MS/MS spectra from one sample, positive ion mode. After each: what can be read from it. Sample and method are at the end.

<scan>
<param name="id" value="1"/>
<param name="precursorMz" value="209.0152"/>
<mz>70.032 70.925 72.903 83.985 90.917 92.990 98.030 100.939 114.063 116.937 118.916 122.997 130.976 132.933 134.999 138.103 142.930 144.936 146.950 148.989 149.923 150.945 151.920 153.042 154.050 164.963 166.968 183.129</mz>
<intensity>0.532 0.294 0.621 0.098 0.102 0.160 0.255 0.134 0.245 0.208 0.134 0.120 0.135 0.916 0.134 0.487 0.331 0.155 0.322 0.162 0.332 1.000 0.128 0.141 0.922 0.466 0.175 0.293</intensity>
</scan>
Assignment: Reads as inorganic or metal-containing ion. Estimated probability 0.80. It comes off at 9.7 min.

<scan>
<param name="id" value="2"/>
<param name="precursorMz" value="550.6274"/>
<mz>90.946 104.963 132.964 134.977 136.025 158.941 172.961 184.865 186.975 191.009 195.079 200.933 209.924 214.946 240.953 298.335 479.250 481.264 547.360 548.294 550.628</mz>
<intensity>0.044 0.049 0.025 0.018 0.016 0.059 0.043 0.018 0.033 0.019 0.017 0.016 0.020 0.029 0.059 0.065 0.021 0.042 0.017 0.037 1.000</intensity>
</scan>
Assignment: Reads as inorganic or metal-containing ion. Estimated probability 0.65. It comes off at 9.1 min.

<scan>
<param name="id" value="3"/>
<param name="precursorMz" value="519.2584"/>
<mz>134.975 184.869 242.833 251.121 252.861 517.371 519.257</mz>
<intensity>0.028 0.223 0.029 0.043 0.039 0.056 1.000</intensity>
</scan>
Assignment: Best ion formula, uncertain: C27H34F3N4O3+. A better scan would help confirm this. It comes off at 6.7 min.

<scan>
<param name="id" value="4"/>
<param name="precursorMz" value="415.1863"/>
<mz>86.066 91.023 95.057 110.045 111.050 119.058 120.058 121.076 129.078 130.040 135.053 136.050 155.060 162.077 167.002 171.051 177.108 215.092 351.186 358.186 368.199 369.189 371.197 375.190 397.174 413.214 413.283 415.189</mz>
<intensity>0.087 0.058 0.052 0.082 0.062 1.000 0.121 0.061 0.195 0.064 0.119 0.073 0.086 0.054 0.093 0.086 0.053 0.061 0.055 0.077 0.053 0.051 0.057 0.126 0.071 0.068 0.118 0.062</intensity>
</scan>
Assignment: Low-mass fragments fit 162.077 C7H8N5+, 136.050 C6H6N3O+, 130.040 C7H4N3+, 121.076 C7H9N2+. No formula scored well. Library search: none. It comes off at 4.6 min.

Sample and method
Sample origin: Staphylococcus sp.
MS platform: impact HD
Setting: human skin isolate
Material: culture extract of skin isolate
Extract: SPE HLB, 100% MeOH elution
Medium: TSB
Data set: Human Skin Microbiome Isolates
